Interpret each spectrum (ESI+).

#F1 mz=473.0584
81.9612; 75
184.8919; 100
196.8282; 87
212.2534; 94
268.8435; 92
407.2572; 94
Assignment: Reads as inorganic or metal-containing ion. Confidence 0.65. RT = 23.9 min Energy setting: 55.

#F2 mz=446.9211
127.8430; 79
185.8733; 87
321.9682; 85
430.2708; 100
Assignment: Reads as inorganic or metal-containing ion. Confidence 0.65. RT = 24.0 min Energy setting: 55.

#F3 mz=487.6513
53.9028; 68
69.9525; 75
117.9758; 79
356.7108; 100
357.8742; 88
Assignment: Reads as inorganic or metal-containing ion. Confidence 0.65. RT = 24.0 min Energy setting: 55.

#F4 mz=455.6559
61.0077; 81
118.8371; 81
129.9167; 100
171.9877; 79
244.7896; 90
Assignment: Reads as inorganic or metal-containing ion. Confidence 0.65. RT = 24.2 min Energy setting: 55.

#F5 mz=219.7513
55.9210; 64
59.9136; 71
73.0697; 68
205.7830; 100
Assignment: Reads as inorganic or metal-containing ion. Confidence 0.65. RT = 24.4 min Energy setting: 55.

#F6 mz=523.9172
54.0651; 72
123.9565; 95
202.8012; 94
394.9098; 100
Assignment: Reads as inorganic or metal-containing ion. Confidence 0.65. RT = 24.5 min Energy setting: 55.

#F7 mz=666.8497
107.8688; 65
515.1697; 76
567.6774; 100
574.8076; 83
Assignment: Reads as inorganic or metal-containing ion. Confidence 0.65. RT = 24.9 min Energy setting: 55.

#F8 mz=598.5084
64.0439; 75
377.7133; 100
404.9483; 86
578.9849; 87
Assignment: Reads as inorganic or metal-containing ion. Confidence 0.65. RT = 25.0 min Energy setting: 55.

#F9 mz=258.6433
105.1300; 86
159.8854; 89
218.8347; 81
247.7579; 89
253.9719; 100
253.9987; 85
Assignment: Reads as inorganic or metal-containing ion. Confidence 0.65. RT = 25.3 min Energy setting: 55.

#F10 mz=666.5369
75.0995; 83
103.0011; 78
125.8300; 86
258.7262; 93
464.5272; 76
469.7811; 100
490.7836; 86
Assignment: Reads as inorganic or metal-containing ion. Confidence 0.65. RT = 25.4 min Energy setting: 55.

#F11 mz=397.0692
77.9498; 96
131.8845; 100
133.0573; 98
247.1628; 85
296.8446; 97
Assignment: Reads as inorganic or metal-containing ion. Confidence 0.65. RT = 25.7 min Energy setting: 55.

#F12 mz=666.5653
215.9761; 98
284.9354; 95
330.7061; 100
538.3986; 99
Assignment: Reads as inorganic or metal-containing ion. Confidence 0.65. RT = 26.1 min Energy setting: 55.

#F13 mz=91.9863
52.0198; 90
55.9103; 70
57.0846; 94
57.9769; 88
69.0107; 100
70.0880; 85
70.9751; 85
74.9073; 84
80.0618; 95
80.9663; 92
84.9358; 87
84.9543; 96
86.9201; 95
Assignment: Reads as inorganic or metal-containing ion. Confidence 0.65. RT = 26.6 min Energy setting: 55.

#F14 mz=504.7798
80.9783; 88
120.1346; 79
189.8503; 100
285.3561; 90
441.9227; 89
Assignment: Reads as inorganic or metal-containing ion. Confidence 0.65. RT = 26.6 min Energy setting: 55.

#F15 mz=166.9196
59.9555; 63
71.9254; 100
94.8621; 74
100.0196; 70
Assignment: Reads as inorganic or metal-containing ion. Confidence 0.65. RT = 26.7 min Energy setting: 55.

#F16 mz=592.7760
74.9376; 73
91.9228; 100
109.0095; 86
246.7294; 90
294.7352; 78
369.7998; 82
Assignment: Reads as inorganic or metal-containing ion. Confidence 0.65. RT = 27.0 min Energy setting: 55.

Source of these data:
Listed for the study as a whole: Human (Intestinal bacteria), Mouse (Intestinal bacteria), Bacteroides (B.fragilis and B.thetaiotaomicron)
Mass spectrometer: Thermo Q-Exactive HF
Preparation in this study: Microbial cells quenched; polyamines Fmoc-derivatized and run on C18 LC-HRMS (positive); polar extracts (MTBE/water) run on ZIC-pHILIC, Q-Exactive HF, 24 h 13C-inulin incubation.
Method: Fmoc-derivatization-LC-HRMS
Material: culture medium supernatant
Treatment: 13C-labelled inulin tracer
Time: 24 h
Dataset: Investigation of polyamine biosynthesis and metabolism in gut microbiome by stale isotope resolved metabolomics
